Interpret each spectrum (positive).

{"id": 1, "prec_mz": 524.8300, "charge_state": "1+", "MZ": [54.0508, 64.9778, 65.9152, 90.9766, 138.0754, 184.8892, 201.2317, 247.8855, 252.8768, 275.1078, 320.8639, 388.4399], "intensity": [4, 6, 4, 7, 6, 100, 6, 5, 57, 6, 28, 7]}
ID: Likely inorganic or metal-containing ion. A better scan would help confirm this. (p = 0.61). Observed at 11.8 min.

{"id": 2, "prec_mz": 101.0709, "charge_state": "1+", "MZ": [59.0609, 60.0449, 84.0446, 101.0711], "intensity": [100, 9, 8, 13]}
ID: Mass differences fit C2H2O to 59.0609. C4H9N2O+; most likely C4H8N2O as [M+H]+. No structure assigned. Class: Carboxylic acids and derivatives. (p = 0.82). Observed at 11.7 min.
Chance of each structure for C4H8N2O [M+H]+: N-(1-aminoethylidene)acetamide, CC(=O)N=C(C)N 20%; N-(methyliminomethyl)acetamide, CN=CNC(C)=O 5%; something else 75%

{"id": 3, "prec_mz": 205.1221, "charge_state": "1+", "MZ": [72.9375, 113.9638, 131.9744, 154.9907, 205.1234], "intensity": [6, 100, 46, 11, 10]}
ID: Ion formula C13H17O2+; adduct and structure open. Possibly formed in the source. Some main peaks are unassigned, so the spectrum may be mixed. Observed at 8.1 min.

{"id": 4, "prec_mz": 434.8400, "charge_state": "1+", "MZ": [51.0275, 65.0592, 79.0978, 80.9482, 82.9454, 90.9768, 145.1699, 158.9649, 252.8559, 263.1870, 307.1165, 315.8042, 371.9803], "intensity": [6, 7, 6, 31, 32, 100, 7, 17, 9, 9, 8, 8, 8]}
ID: Likely inorganic or metal-containing ion. (p = 0.80). Observed at 11.9 min.

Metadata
Organism: Rattus norvegicus
Acquired on: Q Exactive
Preparation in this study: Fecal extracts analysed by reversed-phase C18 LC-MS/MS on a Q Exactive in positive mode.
Sample: material: feces; treatment: prebiotic diet; setting: chronic disruption of rhythms
Project: ONR Primary - Rat - fecal
Repository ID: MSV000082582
